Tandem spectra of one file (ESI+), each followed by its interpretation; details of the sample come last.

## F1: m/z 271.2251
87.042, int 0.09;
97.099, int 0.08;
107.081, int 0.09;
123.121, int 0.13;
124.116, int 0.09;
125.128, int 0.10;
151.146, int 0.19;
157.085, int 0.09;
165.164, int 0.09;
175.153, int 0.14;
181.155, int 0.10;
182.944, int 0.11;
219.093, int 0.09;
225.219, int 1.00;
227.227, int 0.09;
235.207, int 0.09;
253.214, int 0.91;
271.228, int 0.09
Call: The ion is C16H31O3+. A better scan would help confirm this. RT 6.7 min.

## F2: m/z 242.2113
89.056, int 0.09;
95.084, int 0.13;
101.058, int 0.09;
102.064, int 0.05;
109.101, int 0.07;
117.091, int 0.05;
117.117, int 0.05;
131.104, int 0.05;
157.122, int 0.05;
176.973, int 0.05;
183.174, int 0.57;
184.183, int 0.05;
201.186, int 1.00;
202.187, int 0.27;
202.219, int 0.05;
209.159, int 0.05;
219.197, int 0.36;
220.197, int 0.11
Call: Best ion formula, uncertain: C14H28NO2+. RT 6.6 min.
Fragment ions: 95.084 = C7H11+; 101.058 = C5H9O2+; 109.101 = C8H13+; 117.091 = C6H13O2+; 157.122 = C9H17O2+; 183.174 = C12H23O+; 201.186 = C12H25O2+

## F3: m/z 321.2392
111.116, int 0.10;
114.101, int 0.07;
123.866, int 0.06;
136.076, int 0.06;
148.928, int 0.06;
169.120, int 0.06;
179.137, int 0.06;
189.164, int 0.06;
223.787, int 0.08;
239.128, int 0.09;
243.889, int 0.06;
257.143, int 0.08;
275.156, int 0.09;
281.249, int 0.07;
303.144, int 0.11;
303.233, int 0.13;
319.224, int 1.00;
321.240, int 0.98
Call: Low-mass fragments fit 111.116 C8H15+. No confident formula. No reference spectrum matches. RT 6.5 min.

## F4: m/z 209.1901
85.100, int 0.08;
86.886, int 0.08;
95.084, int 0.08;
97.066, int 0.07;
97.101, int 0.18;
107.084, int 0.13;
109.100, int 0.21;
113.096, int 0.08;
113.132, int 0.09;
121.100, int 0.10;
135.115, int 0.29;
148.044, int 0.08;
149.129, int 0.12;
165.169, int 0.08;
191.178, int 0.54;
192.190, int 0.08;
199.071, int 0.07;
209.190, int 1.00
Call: The ion is C14H25O+. RT 6.7 min.

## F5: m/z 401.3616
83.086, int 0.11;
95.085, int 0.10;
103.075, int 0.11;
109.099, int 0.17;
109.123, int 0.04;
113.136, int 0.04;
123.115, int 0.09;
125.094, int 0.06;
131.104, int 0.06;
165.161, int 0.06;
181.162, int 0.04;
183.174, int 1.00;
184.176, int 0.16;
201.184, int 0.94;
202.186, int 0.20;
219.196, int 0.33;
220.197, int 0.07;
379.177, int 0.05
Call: Best ion formula, uncertain: C24H49O4+. Another ion of the same compound would help confirm this. RT 6.5 min.
Fragment ions: 83.086 = C6H11+; 95.085 = C7H11+; 103.075 = C5H11O2+; 183.174 = C12H23O+; 201.184 = C12H25O2+; 219.196 = C12H27O3+

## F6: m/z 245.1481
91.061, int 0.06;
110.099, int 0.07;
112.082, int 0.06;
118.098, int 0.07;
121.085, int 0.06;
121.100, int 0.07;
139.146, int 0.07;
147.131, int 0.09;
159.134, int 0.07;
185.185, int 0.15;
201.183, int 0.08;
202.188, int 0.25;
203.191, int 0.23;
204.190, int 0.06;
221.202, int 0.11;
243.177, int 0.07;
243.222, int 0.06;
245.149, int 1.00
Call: Low-mass fragments fit 121.085 C5H13O3+. No confident formula. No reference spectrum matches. RT 6.5 min.

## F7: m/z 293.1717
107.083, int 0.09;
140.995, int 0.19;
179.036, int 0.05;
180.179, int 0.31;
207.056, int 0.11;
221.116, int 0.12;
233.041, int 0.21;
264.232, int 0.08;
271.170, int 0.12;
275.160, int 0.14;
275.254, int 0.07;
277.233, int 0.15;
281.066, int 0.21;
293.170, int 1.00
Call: Best ion formula, uncertain: C15H26NaO4+. Another ion of the same compound would help confirm this. RT 6.8 min.

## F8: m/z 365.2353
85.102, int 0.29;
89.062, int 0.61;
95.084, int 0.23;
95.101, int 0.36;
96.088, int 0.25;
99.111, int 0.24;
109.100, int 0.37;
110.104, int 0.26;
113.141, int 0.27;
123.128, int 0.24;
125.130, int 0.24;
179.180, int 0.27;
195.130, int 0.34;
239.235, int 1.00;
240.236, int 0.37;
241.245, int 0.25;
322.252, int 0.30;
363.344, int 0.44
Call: Best ion formula, uncertain: C21H33O5+. The call may need more than this one scan. Much of the strong signal is not assigned to this ion. RT 6.9 min.

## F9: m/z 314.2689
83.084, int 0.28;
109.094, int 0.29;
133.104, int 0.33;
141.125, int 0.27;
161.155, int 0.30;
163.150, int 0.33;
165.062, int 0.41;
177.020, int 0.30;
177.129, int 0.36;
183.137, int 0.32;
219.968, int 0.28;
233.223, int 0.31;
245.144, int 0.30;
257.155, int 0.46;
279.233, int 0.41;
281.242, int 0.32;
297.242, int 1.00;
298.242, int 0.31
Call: Best ion formula, uncertain: C18H36NO3+. Much of the strong signal is not assigned to this ion. RT 6.6 min.

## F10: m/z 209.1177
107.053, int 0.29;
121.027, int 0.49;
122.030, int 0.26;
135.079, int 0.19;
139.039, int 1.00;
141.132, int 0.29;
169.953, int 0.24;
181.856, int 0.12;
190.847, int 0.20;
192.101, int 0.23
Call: Ion C12H17O3+, likely [M+H]+ of C12H16O3; structure open. Much of the strong signal is not assigned to this ion. RT 6.6 min.

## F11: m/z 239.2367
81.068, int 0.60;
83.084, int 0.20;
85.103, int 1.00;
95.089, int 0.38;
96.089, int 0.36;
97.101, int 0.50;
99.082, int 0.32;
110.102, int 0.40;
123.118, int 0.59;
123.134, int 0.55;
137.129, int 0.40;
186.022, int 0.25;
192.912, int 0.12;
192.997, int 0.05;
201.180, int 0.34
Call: Ion C16H31O+, likely [M+H]+ of C16H30O; structure open. Much of the strong signal is not assigned to this ion. RT 6.9 min.

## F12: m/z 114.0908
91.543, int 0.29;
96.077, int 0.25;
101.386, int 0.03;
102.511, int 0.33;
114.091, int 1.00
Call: Best ion formula, uncertain: C6H12NO+. A better scan would help confirm this. RT 6.8 min.

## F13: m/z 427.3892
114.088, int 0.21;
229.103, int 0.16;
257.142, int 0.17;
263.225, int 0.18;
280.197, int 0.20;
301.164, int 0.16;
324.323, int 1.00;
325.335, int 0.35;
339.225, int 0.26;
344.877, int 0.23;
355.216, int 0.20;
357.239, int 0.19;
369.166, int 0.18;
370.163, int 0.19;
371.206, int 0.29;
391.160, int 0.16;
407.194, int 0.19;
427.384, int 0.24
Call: The ion is C25H51N2O3+. A better scan would help confirm this. Much of the strong signal is not assigned to this ion. RT 6.7 min.

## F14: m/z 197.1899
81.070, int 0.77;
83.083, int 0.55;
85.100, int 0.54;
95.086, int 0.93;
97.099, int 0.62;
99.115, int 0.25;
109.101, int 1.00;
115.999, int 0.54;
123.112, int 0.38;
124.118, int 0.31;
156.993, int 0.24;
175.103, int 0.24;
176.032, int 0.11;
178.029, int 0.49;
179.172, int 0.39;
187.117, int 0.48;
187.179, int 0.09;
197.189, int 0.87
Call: The ion is C13H25O+. RT 6.9 min.

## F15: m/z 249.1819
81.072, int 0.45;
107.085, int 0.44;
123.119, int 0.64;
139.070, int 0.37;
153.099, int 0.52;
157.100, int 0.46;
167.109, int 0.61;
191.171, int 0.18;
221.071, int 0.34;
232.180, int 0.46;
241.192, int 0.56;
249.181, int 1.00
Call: The ion is C14H26NaO2+. Another ion of the same compound would help confirm this. Much of the strong signal is not assigned to this ion. RT 6.8 min.

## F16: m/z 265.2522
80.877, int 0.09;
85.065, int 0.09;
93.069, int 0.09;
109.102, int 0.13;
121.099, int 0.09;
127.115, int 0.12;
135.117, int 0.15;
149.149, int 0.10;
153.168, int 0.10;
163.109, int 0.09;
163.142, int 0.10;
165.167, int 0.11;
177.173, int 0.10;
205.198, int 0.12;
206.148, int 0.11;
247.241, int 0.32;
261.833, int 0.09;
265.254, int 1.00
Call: The ion is C18H33O+. RT 6.7 min.

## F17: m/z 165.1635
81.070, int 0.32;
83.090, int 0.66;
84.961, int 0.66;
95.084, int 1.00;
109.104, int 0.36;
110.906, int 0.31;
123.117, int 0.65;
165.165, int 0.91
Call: Best ion formula, uncertain: C12H21+. Another ion of the same compound would help confirm this. Much of the strong signal is not assigned to this ion. RT 6.5 min.

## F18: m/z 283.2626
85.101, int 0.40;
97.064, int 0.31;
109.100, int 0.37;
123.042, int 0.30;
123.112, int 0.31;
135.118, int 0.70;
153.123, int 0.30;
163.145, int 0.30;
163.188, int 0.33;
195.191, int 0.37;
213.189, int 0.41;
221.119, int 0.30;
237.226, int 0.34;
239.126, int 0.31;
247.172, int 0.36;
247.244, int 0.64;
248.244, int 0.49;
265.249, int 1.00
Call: The ion is C18H35O2+. Much of the strong signal is not assigned to this ion. RT 6.6 min.

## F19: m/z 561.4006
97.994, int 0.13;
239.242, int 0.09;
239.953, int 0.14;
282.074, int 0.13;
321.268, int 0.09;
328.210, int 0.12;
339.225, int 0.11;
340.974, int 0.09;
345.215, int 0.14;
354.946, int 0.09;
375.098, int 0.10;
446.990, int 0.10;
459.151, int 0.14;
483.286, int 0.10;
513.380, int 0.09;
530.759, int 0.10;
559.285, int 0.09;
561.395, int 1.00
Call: Best ion formula, uncertain: C28H58NaO9+. Another ion of the same compound would help confirm this. RT 6.9 min.

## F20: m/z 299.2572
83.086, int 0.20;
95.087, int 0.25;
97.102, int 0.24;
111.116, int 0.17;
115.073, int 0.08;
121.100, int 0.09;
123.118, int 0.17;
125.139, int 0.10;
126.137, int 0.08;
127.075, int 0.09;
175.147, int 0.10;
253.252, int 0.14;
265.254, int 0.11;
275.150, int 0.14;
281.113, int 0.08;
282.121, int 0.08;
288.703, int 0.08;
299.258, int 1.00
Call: Best ion formula, uncertain: C18H35O3+. RT 6.8 min.
Fragment ions: 83.086 = C6H11+; 95.087 = C7H11+; 97.102 = C7H13+; 111.116 = C8H15+; 121.100 = C9H13+; 123.118 = C9H15+; 127.075 = C7H11O2+; 253.252 = C17H33O+; 299.258 = C18H35O3+ precursor

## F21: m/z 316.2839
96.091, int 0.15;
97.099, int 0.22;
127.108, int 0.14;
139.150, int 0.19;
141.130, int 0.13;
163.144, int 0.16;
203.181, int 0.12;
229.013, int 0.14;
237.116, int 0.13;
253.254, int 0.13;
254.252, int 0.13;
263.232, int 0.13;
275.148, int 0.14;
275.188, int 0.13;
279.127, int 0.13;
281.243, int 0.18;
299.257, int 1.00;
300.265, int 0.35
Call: Best ion formula, uncertain: C18H38NO3+. Much of the strong signal is not assigned to this ion. RT 6.8 min.

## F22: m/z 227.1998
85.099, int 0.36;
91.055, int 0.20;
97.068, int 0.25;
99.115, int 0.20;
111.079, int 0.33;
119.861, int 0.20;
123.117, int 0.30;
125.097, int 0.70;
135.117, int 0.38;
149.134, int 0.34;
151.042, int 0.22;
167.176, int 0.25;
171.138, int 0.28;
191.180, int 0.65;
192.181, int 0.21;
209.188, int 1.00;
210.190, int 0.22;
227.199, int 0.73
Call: The ion is C14H27O2+. A better scan would help confirm this. Much of the strong signal is not assigned to this ion. RT 6.7 min.

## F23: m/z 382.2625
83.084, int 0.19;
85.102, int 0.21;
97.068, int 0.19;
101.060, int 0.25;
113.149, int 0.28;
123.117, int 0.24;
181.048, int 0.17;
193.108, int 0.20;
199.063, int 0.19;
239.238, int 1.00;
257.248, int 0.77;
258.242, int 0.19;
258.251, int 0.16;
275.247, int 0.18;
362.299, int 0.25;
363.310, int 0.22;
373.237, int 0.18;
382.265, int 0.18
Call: Low-mass fragments fit 123.117 C9H15+, 101.060 C5H9O2+, 85.102 C6H13+. Tentative formulas, best first: C18H40NO5S+, score 0.10. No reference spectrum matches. RT 7.0 min.

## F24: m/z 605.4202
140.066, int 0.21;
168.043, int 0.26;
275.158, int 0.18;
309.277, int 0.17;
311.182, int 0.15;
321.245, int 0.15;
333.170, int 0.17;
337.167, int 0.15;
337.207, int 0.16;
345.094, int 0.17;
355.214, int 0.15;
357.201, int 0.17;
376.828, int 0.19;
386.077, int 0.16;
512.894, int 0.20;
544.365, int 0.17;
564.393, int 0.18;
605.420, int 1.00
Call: The ion is C30H62NaO10+. Another ion of the same compound would help confirm this. Much of the strong signal is not assigned to this ion. RT 6.9 min.

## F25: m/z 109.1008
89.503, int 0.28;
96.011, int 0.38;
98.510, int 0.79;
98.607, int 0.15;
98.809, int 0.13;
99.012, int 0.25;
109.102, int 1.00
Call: Best ion formula, uncertain: C8H13+. May be an in-source fragment. Much of the strong signal is not assigned to this ion. RT 6.5 min.

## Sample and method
Study organism: Homo sapiens
Mass spectrometer: maXis
Material: personal beauty product
Method: UPLC-Q-TOF maXis positive mode
Title: Personal Beauty products used during T0 and T7-T9
